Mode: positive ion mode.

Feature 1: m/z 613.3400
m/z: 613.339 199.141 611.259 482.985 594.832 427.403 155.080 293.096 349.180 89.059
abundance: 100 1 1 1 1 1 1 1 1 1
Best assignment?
Tentative composition C26H54NaO14+. This ion alone may not settle the call. tR 3.5 min.

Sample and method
Source given for the study: environmental samples
Instrument: maXis
Preparation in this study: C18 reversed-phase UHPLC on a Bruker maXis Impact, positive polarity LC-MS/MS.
Material: bacterial isolate
Setting: cave
Project: Cave Bacteria Metabolic Profiling
